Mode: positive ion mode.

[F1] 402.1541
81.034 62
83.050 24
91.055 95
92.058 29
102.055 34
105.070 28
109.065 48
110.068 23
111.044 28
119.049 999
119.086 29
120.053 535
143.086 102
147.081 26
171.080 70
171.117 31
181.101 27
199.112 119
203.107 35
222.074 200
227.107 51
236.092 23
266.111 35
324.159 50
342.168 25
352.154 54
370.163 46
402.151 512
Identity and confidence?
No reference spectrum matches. No formula scored well. Small ions: 171.080 C12H11O+, 143.086 C11H11+, 91.055 C7H7+, 81.034 C5H5O+. Observed at 10.3 min.

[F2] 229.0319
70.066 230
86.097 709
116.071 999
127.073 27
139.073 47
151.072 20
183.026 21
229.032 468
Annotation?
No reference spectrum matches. No formula scored well. Observed at 7.2 min.

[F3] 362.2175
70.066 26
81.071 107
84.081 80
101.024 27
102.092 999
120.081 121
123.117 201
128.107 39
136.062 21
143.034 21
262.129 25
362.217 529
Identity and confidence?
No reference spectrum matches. Ranked ion formulas (unconfirmed): C17H32NO7+ (88% of fragment height). If C17H32NO7+: main product ions: 123.117 C9H15+, 81.071 C6H9+. Observed at 7.3 min.

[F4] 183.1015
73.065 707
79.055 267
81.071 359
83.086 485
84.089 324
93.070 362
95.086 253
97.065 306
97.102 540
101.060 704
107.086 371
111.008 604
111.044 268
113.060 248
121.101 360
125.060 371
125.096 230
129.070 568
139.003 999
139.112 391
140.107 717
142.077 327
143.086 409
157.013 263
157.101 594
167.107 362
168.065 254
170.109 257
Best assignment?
Ion formula C10H15O3+; adduct and structure open. Observed at 9.7 min.
Annotated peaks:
- 139.112: C9H15O+ (loss of CO2)
- 129.070: C10H9+ (loss of 3 H2O)
- 125.096: C8H13O+ (loss of C2H2O2)
- 125.060: C7H9O2+ (loss of C3H6O)
- 121.101: C9H13+ (loss of CH2O3)
- 113.060: C6H9O2+ (loss of C4H6O)
- 111.044: C6H7O2+ (loss of C4H8O)
- 111.008: C5H3O3+ (loss of C5H12)
- 107.086: C8H11+ (loss of C2H4O3)
- 101.060: C5H9O2+ (loss of C5H6O)
- 97.102: C7H13+ (loss of C3H2O3)
- 97.065: C6H9O+ (loss of C4H6O2)
- 95.086: C7H11+ (loss of C3H4O3)
- 93.070: C7H9+ (loss of C3H6O3)
- 83.086: C6H11+ (loss of C4H4O3)
- 81.071: C6H9+ (loss of C4H6O3)
- 79.055: C6H7+ (loss of C4H8O3)
- 73.065: C4H9O+ (loss of C6H6O2)

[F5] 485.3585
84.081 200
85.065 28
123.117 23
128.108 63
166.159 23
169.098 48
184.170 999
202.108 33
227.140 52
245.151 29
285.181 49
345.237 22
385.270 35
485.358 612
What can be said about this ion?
Best ion formula, uncertain: C26H49N2O6+. Observed at 6.7 min.
Annotated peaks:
- 485.358: precursor
- 285.181: C14H25N2O4+
- 227.140: C11H19N2O3+
- 184.170: C11H22NO+
- 169.098: C8H13N2O2+
- 128.108: C7H14NO+
- 84.081: C5H10N+
Chance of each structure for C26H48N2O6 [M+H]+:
- CC1(C)CC(O)CC(C)(C)N1CCOC(=O)CCC(=O)OCCN1C(C)(C)CC(O)CC1(C)C (in silico) 16%
- other 84%

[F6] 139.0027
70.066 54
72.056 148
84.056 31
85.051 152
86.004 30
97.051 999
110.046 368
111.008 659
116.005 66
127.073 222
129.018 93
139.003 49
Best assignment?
Ion formula C6H3O4+; adduct and structure open. Observed at 7.4 min.

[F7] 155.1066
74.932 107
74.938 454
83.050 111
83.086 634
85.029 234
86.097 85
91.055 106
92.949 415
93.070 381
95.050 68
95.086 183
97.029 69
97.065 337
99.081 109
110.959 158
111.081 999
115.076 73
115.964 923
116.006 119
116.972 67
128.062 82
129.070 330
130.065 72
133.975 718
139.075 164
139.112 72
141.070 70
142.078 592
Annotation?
Likely formula C9H14O2 ([M+H]+, ion C9H15O2+). Much of the strong signal is not assigned to this ion. Observed at 9.0 min.

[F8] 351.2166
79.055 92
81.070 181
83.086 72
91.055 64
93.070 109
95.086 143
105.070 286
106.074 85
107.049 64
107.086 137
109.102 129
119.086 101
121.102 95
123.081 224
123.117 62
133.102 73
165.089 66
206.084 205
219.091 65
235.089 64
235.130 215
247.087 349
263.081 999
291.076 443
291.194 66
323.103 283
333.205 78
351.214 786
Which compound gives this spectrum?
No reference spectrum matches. No formula scored well. Small ions: 133.102 C10H13+, 123.117 C9H15+, 123.081 C8H11O+, 121.102 C9H13+, 119.086 C9H11+, 109.102 C8H13+, 107.086 C8H11+, 107.049 C7H7O+, 105.070 C8H9+, 95.086 C7H11+, 93.070 C7H9+, 91.055 C7H7+, 83.086 C6H11+, 81.070 C6H9+. Observed at 11.1 min.

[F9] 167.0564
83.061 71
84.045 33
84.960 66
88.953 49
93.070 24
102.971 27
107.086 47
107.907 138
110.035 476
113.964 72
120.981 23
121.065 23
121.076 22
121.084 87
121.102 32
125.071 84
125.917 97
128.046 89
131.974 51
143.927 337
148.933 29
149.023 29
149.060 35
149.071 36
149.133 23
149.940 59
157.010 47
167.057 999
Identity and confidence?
Likely formula C6H6N4O2 ([M+H]+, ion C6H7N4O2+). Observed at 6.6 min.

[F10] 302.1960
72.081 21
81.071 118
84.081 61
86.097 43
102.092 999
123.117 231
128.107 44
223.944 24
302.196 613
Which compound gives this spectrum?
[M+H]+ of C15H27NO5; a weak lead is CC1(C)CC(OC(=O)CCC(=O)O)CC(C)(C)N1CCO or something close to it. Observed at 6.6 min.
Annotated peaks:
- 302.196: precursor
- 128.107: C7H14NO+ (loss of C8H14O4)
- 123.117: C9H15+ (loss of C6H13NO5)
- 102.092: C5H12NO+
- 86.097: C5H12N+
- 84.081: C5H10N+
- 81.071: C6H9+
Chance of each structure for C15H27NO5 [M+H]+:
- CC1(C)CC(OC(=O)CCC(=O)O)CC(C)(C)N1CCO 34%
- CC1(C)CC(O)CC(C)(C)N1CCOC(=O)CCC(=O)O 7%
- CCON1C(C)(C)CC(OC(=O)CCC(=O)O)CC1(C)C 3%
- other 56%

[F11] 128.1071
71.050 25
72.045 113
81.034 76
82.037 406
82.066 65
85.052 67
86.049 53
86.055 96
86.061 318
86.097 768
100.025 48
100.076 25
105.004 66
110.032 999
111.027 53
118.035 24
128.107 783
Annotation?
Best ion formula, uncertain: C7H14NO+. Observed at 6.5 min.

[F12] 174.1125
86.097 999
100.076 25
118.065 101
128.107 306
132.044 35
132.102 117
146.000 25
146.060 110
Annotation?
[M+H]+ of C8H15NO3; a weak lead is N-acetyl-l-leucine, CC(=O)NC(CC(C)C)C(=O)O or something close to it. Class: Carboxylic acids and derivatives. Observed at 8.7 min.
Annotated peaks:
- 132.102: C6H14NO2+ (loss of C2H2O)
- 128.107: C7H14NO+ (loss of CH2O2)
- 86.097: C5H12N+ (loss of C3H4O3)
Chance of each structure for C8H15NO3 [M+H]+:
- N-acetyl-l-leucine, CC(=O)NC(CC(C)C)C(=O)O 62%
- N-Acetyl-allo-isoleucine, CCC(C)C(NC(C)=O)C(=O)O 6%
- N-acetyl-d-norleucine, CCCCC(NC(C)=O)C(=O)O 6%
- other 26%

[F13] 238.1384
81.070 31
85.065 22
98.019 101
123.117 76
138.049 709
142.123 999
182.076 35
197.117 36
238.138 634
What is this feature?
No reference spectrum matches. No formula scored well. Small ions: 123.117 C9H15+. Observed at 10.0 min.

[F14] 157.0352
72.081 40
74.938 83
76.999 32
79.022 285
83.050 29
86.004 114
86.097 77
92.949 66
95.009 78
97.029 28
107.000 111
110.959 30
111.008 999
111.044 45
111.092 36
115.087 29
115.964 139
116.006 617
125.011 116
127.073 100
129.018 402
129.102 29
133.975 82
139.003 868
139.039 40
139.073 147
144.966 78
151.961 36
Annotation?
Best ion formula, uncertain: C4H13O2S2+. This spectrum alone may not be enough to confirm it. Much of the strong signal is not assigned to this ion. Observed at 7.2 min.

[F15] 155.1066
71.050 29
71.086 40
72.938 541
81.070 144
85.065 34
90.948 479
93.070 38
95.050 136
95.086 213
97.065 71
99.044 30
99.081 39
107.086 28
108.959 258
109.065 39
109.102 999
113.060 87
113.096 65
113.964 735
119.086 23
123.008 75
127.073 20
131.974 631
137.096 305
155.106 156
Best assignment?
Likely formula C9H14O2 ([M+H]+, ion C9H15O2+). Much of the strong signal is not assigned to this ion. Observed at 10.3 min.

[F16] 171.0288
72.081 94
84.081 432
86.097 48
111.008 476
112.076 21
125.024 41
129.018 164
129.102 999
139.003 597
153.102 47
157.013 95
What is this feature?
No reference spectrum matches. No formula scored well. Precursor loses CH4O to 139.003, C2H2O to 129.018, C2H4O2 to 111.008. Small ions: 129.018 C5H5O4+, 111.008 C5H3O3+. Observed at 7.4 min.

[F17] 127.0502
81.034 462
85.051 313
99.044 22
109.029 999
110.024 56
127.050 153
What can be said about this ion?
Likely formula C5H6N2O2 ([M+H]+, ion C5H7N2O2+). Observed at 6.5 min.

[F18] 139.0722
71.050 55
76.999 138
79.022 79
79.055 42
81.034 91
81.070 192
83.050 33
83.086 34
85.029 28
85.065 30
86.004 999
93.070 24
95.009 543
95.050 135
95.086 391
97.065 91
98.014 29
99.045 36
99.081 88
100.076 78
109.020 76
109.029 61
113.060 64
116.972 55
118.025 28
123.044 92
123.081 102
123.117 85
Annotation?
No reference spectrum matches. No formula scored well. Small ions: 99.081 C6H11O+, 71.050 C4H7O+. Observed at 8.7 min.

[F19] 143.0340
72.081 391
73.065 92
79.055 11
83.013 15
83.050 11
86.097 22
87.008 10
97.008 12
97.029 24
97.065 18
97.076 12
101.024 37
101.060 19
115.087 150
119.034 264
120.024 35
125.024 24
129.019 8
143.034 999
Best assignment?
Ion formula C6H7O4+; adduct and structure open. This scan alone may not settle the call. Observed at 7.3 min.

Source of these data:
Listed for the study as a whole: Fungi, Bacteria, Eukaryota
Preparation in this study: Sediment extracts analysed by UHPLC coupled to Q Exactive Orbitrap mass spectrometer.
Method: UHPLC Q Exactive Orbitrap
Material: ocean sediment
Project: Ocean Sediments
